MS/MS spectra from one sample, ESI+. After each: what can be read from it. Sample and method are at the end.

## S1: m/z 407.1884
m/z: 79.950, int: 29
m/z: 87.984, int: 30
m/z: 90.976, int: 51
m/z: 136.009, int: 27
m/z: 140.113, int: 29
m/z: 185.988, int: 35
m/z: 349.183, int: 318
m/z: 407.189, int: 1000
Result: Ion formula probably C16H32NaO10+. This scan alone may not settle the call. Retention 166 s.
Peaks: 349.183: C14H30NaO8+ loss of C2H2O2 | 407.189: C16H32NaO10+ (precursor)

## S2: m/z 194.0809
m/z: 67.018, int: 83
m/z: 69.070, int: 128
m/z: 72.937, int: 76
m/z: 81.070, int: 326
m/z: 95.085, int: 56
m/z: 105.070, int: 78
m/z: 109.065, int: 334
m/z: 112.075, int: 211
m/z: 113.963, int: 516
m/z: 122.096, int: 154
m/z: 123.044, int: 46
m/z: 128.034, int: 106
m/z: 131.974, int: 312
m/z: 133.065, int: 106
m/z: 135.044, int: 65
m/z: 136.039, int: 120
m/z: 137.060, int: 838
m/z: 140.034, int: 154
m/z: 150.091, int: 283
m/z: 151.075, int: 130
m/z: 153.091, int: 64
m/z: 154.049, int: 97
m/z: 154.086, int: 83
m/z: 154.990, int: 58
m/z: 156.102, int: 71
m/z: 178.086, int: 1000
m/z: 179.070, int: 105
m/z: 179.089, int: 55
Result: The ion is C10H12NO3+. This scan alone may not settle the call. Retention 182 s.
Peaks: 67.018: C4H3O+ loss of C6H9NO2 | 69.070: C5H9+ loss of C5H3NO3 | 81.070: C6H9+ loss of C4H3NO3 | 95.085: C7H11+ loss of C3HNO3 | 105.070: C8H9+ loss of C2H3NO3 | 109.065: C7H9O+ loss of C3H3NO2 | 112.075: C6H10NO+ loss of C4H2O2 | 122.096: C8H12N+ loss of C2O3 | 123.044: C7H7O2+ loss of C3H5NO | 128.034: C5H6NO3+ loss of C5H6 | 133.065: C9H9O+ loss of CH3NO2 | 135.044: C8H7O2+ loss of C2H5NO | 136.039: C7H6NO2+ loss of C3H6O | 137.060: C8H9O2+ loss of C2H3NO | 140.034: C6H6NO3+ loss of C4H6 | 150.091: C9H12NO+ loss of CO2 | 151.075: C9H11O2+ loss of HNCO | 154.049: C7H8NO3+ loss of C3H4

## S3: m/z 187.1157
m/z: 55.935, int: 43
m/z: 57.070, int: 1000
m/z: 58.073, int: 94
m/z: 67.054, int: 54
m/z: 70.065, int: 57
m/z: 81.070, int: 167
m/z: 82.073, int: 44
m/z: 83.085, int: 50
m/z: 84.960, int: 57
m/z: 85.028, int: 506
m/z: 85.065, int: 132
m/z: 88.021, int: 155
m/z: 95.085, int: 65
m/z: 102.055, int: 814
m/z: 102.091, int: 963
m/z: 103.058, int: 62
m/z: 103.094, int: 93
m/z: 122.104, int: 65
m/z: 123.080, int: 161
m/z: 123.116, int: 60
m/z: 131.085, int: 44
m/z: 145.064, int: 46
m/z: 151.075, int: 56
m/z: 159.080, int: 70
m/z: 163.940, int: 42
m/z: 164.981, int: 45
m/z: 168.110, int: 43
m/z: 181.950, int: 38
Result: Ion C9H16NO3+, likely [M+H]+ of C9H15NO3; structure open. What was isolated is the M+1 isotope of that ion. Retention 201 s.

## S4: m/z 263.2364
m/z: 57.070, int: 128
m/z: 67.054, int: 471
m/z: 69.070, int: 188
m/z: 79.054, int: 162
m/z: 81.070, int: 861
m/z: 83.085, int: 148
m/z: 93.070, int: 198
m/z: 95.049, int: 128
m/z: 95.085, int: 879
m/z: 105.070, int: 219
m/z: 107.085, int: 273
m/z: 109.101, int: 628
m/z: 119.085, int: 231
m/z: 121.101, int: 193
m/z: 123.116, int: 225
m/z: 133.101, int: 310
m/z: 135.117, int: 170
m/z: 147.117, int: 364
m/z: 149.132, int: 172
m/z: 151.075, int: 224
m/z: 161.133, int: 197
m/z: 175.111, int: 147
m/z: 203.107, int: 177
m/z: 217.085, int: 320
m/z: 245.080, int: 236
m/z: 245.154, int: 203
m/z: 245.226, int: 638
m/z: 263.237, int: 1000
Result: The ion is C18H31O+. Class: Fatty Acyls. Retention 209 s.
Peaks: 57.070: C4H9+ | 67.054: C5H7+ loss of C13H24O | 69.070: C5H9+ loss of C13H22O | 79.054: C6H7+ loss of C12H24O | 81.070: C6H9+ loss of C12H22O | 83.085: C6H11+ loss of C12H20O | 93.070: C7H9+ loss of C11H22O | 95.049: C6H7O+ loss of C12H24 | 95.085: C7H11+ loss of C11H20O | 105.070: C8H9+ loss of C10H22O | 107.085: C8H11+ loss of C10H20O | 109.101: C8H13+ loss of C10H18O | 119.085: C9H11+ loss of C9H20O | 121.101: C9H13+ loss of C9H18O | 123.116: C9H15+ loss of C9H16O | 133.101: C10H13+ loss of C8H18O | 135.117: C10H15+ loss of C8H16O | 147.117: C11H15+ loss of C7H16O | 149.132: C11H17+ loss of C7H14O | 161.133: C12H17+ loss of C6H14O | 245.226: C18H29+ loss of H2O | 263.237: C18H31O+ (precursor)

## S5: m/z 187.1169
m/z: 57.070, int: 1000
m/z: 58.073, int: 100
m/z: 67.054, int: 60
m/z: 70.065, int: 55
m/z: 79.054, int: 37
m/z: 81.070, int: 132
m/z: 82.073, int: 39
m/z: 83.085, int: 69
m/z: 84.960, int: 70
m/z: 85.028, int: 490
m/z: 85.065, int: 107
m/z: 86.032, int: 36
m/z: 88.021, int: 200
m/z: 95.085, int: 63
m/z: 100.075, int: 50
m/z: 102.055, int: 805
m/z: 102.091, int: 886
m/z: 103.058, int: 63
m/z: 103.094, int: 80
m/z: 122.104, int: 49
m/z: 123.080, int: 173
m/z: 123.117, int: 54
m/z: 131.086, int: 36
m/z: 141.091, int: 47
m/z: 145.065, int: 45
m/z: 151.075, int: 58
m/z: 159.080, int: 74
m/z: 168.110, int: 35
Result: Fragments with one fitting formula: 123.117 C9H15+, 102.091 C5H12NO+, 102.055 C4H8NO2+, 85.065 C5H9O+, 83.085 C6H11+, 81.070 C6H9+, 67.054 C5H7+, 57.070 C4H9+. No confident formula. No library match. Retention 243 s.

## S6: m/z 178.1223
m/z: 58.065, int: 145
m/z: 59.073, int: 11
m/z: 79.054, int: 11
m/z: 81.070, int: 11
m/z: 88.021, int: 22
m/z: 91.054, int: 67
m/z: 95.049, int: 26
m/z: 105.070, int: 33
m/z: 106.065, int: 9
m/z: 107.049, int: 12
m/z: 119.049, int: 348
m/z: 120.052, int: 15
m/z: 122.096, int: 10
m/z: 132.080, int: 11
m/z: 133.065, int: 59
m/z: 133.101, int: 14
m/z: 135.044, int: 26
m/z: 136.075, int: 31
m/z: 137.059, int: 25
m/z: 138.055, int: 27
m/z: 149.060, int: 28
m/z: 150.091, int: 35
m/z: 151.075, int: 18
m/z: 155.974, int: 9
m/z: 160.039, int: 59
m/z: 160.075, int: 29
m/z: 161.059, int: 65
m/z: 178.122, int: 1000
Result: Ion C11H16NO+, likely [M+H]+ of C11H15NO; structure open. Retention 252 s.
Peaks: 58.065: C3H8N+ loss of C8H8O | 91.054: C7H7+ loss of C4H9NO | 95.049: C6H7O+ loss of C5H9N | 105.070: C8H9+ loss of C3H7NO | 119.049: C8H7O+ loss of C3H9N | 133.065: C9H9O+ loss of C2H7N | 133.101: C10H13+ loss of CH3NO | 136.075: C8H10NO+ loss of C3H6 | 150.091: C9H12NO+ loss of C2H4 | 178.122: C11H16NO+ (precursor)

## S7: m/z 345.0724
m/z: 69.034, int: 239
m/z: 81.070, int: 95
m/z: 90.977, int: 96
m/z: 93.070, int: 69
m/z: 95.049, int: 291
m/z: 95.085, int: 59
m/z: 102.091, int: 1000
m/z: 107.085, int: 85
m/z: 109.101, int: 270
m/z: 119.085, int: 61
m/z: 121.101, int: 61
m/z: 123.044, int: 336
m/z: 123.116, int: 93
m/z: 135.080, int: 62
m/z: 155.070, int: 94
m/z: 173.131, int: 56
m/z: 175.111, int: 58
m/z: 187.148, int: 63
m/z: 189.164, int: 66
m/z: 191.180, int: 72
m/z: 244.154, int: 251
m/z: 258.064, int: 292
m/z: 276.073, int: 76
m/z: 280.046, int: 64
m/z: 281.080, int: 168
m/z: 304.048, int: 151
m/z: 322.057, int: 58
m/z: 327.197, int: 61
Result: Ion formula probably C15H18ClO7+. This ion alone may not settle the call. Retention 286 s.

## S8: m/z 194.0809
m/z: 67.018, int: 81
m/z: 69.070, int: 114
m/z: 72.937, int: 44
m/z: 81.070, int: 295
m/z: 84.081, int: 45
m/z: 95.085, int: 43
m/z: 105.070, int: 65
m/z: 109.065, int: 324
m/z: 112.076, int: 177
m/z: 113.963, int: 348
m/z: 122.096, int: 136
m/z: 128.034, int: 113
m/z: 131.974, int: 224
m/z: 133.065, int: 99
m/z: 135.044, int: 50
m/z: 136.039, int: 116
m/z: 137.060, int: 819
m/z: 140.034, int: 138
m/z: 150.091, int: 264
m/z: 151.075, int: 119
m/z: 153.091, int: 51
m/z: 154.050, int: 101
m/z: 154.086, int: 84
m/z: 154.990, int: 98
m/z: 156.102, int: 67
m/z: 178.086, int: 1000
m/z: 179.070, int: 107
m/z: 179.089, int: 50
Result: The ion is C10H12NO3+. Retention 304 s.
Peaks: 67.018: C4H3O+ loss of C6H9NO2 | 69.070: C5H9+ loss of C5H3NO3 | 81.070: C6H9+ loss of C4H3NO3 | 95.085: C7H11+ loss of C3HNO3 | 105.070: C8H9+ loss of C2H3NO3 | 109.065: C7H9O+ loss of C3H3NO2 | 112.076: C6H10NO+ loss of C4H2O2 | 122.096: C8H12N+ loss of C2O3 | 128.034: C5H6NO3+ loss of C5H6 | 133.065: C9H9O+ loss of CH3NO2 | 135.044: C8H7O2+ loss of C2H5NO | 136.039: C7H6NO2+ loss of C3H6O | 137.060: C8H9O2+ loss of C2H3NO | 140.034: C6H6NO3+ loss of C4H6 | 150.091: C9H12NO+ loss of CO2 | 151.075: C9H11O2+ loss of HNCO | 154.050: C7H8NO3+ loss of C3H4

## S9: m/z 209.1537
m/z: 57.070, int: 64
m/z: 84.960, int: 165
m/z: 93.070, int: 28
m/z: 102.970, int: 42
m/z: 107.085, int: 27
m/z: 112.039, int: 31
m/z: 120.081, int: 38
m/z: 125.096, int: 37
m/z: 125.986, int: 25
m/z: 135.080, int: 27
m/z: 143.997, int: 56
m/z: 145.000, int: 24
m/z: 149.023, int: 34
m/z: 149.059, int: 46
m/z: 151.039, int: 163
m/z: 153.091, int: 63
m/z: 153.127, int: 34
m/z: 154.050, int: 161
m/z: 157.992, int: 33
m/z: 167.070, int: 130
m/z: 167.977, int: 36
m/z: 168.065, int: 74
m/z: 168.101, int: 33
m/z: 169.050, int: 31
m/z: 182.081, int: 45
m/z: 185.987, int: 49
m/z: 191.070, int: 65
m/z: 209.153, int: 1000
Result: Precursor loses C4H8 to 153.091. Fragments with one fitting formula: 153.127 C10H17O+, 135.080 C9H11O+, 125.096 C8H13O+, 107.085 C8H11+, 93.070 C7H9+, 57.070 C4H9+. No confident formula. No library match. Retention 337 s.

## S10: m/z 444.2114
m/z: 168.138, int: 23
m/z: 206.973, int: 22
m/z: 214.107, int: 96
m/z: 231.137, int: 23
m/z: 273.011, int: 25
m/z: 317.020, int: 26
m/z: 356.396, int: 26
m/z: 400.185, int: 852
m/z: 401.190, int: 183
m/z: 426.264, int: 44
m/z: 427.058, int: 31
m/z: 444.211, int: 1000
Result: Formula candidates: C23H30N3O6+ (52% of fragment height). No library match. Retention 355 s.

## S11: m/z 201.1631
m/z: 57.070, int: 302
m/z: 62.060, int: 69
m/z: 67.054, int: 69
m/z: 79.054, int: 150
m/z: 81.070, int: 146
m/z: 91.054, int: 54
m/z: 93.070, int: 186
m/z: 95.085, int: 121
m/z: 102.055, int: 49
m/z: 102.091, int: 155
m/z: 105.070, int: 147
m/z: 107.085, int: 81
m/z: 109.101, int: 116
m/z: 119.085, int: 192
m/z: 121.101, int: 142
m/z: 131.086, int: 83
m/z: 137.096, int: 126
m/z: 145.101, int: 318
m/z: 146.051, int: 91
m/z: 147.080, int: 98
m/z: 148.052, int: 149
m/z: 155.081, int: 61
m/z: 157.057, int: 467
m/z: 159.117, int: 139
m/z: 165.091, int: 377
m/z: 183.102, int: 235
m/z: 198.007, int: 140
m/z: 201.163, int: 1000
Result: Ion formula probably C15H21+. Retention 357 s.
Peaks: 57.070: C4H9+ loss of C11H12 | 67.054: C5H7+ loss of C10H14 | 79.054: C6H7+ loss of C9H14 | 81.070: C6H9+ loss of C9H12 | 91.054: C7H7+ loss of C8H14 | 93.070: C7H9+ loss of C8H12 | 95.085: C7H11+ loss of C8H10 | 105.070: C8H9+ loss of C7H12 | 107.085: C8H11+ loss of C7H10 | 109.101: C8H13+ loss of C7H8 | 119.085: C9H11+ loss of C6H10 | 121.101: C9H13+ loss of C6H8 | 131.086: C10H11+ loss of C5H10 | 145.101: C11H13+ loss of C4H8 | 159.117: C12H15+ loss of C3H6 | 201.163: C15H21+ (precursor)

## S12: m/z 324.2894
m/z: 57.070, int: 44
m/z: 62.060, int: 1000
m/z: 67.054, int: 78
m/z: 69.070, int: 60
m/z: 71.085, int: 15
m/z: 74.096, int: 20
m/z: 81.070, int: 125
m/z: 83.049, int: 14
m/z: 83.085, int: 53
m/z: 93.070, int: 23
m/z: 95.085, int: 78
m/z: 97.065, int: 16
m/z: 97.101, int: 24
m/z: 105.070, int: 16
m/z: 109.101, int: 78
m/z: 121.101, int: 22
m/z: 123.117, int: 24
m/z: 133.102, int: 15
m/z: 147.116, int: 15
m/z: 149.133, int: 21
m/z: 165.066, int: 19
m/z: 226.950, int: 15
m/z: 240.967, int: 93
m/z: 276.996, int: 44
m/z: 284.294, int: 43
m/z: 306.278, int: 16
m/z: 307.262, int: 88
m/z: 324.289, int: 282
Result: Likely the lipid NAE 18:2 (C20H37NO2, [M+H]+). Retention 369 s.
Peaks: 57.070: C4H9+ | 62.060: C2H8NO+ | 67.054: C5H7+ | 69.070: C5H9+ | 81.070: C6H9+ | 83.085: C6H11+ | 95.085: C7H11+ | 109.101: C8H13+ | 307.262: C20H35O2+ loss of NH3 | 324.289: C20H38NO2+ (precursor)

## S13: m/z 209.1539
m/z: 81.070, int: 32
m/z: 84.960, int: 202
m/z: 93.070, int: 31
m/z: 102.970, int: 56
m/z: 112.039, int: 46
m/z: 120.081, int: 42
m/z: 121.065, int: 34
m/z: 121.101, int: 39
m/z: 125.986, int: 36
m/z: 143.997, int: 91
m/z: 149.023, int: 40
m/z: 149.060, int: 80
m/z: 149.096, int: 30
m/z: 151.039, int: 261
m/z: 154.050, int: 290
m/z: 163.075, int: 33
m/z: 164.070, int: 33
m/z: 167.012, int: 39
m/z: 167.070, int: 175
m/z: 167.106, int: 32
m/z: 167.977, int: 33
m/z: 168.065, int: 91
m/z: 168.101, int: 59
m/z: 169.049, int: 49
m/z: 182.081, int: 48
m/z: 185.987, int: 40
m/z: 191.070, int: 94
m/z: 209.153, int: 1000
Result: Precursor loses C3H6 to 167.106. Fragments with one fitting formula: 149.096 C10H13O+, 121.101 C9H13+, 121.065 C8H9O+, 93.070 C7H9+, 81.070 C6H9+. No confident formula. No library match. Retention 385 s.

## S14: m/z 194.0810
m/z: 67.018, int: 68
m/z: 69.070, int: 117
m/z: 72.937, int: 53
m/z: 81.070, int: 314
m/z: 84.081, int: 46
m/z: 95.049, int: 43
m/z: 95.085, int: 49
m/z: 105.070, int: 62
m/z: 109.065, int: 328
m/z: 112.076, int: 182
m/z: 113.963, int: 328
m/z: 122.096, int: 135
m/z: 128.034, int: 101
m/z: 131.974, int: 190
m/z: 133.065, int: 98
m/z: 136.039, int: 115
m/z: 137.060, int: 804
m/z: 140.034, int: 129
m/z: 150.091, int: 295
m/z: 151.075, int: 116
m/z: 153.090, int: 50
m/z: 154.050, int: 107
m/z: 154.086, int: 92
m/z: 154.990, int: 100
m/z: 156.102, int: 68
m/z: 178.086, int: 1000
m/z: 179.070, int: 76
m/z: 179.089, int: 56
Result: The ion is C10H12NO3+. Retention 388 s.
Peaks: 67.018: C4H3O+ loss of C6H9NO2 | 69.070: C5H9+ loss of C5H3NO3 | 81.070: C6H9+ loss of C4H3NO3 | 95.049: C6H7O+ loss of C4H5NO2 | 95.085: C7H11+ loss of C3HNO3 | 105.070: C8H9+ loss of C2H3NO3 | 109.065: C7H9O+ loss of C3H3NO2 | 112.076: C6H10NO+ loss of C4H2O2 | 122.096: C8H12N+ loss of C2O3 | 128.034: C5H6NO3+ loss of C5H6 | 133.065: C9H9O+ loss of CH3NO2 | 136.039: C7H6NO2+ loss of C3H6O | 137.060: C8H9O2+ loss of C2H3NO | 140.034: C6H6NO3+ loss of C4H6 | 150.091: C9H12NO+ loss of CO2 | 151.075: C9H11O2+ loss of HNCO | 154.050: C7H8NO3+ loss of C3H4

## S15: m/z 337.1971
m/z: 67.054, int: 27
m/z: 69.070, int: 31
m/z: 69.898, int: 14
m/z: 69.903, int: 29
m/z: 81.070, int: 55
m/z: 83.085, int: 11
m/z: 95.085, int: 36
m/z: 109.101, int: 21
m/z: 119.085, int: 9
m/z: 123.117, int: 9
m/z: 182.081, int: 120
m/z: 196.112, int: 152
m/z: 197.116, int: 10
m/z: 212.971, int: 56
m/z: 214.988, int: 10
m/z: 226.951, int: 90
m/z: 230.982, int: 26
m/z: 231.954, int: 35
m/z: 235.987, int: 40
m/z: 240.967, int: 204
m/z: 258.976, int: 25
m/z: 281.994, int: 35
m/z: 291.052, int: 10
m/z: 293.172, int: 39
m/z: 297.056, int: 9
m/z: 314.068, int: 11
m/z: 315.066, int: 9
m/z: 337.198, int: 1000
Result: Fragments with one fitting formula: 109.101 C8H13+, 95.085 C7H11+, 83.085 C6H11+, 81.070 C6H9+, 69.070 C5H9+, 67.054 C5H7+. No confident formula. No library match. Retention 389 s.

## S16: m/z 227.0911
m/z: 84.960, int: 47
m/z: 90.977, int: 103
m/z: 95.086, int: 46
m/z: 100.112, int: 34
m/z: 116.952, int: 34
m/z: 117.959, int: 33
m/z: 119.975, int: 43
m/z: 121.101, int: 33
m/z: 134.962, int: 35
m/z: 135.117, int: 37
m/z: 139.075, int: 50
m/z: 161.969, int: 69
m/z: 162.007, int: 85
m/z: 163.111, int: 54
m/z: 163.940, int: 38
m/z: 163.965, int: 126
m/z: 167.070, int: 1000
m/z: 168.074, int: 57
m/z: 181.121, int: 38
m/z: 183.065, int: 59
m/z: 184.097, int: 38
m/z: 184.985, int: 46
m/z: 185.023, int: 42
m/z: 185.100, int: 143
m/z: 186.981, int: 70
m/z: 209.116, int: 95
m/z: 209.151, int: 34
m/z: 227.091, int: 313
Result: Ion C11H15O5+, likely [M+H]+ of C11H14O5; structure open. Retention 410 s.
Peaks: 95.086: C7H11+ loss of C4H4O5 | 139.075: C8H11O2+ loss of C3H4O3 | 167.070: C9H11O3+ loss of C2H4O2 | 183.065: C9H11O4+ loss of C2H4O | 227.091: C11H15O5+ (precursor)

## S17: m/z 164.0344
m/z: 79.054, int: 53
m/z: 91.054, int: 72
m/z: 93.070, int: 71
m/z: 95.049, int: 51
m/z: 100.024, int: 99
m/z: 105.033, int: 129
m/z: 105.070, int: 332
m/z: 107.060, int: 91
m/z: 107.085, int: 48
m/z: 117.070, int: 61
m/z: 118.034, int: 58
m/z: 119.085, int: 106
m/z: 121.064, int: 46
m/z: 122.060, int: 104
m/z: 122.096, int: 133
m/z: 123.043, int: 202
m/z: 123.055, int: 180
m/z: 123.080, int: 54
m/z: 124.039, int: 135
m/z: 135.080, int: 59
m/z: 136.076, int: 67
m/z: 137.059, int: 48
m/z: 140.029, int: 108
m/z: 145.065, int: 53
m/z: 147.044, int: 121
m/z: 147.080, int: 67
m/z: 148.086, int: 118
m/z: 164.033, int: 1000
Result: Fragments with one fitting formula: 124.039 C6H6NO2+. No confident formula. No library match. Retention 412 s.

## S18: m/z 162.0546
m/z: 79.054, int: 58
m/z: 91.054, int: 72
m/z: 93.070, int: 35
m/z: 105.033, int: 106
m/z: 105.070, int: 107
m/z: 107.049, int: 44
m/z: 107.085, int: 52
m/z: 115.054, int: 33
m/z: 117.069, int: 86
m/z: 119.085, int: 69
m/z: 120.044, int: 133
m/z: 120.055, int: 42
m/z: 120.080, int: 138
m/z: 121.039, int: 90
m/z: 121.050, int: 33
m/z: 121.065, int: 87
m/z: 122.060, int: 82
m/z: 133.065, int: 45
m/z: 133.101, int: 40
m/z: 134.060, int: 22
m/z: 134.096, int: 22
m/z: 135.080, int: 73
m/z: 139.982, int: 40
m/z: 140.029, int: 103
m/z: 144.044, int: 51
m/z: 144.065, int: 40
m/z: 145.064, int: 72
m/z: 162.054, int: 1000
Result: Ion formula probably C9H8NO2+. Retention 427 s.

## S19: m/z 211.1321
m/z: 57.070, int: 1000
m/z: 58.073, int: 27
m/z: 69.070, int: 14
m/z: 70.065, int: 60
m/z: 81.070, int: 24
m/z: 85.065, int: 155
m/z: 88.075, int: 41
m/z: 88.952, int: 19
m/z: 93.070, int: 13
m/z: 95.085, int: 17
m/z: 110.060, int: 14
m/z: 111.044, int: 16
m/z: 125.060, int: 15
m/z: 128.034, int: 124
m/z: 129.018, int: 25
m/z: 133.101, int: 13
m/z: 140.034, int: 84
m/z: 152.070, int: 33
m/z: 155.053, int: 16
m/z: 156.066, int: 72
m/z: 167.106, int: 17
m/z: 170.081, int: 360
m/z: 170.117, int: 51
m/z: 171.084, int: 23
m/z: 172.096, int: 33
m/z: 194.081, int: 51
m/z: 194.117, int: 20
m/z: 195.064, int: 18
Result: Ion formula probably C12H19O3+. Retention 460 s.
Peaks: 57.070: C4H9+ loss of C8H10O3 | 85.065: C5H9O+ loss of C7H10O2

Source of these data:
Acquired on: Q Exactive
Method: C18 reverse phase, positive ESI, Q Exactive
Run type: blank
Data set: Chemical and Genetic Fungal Diversity
MassIVE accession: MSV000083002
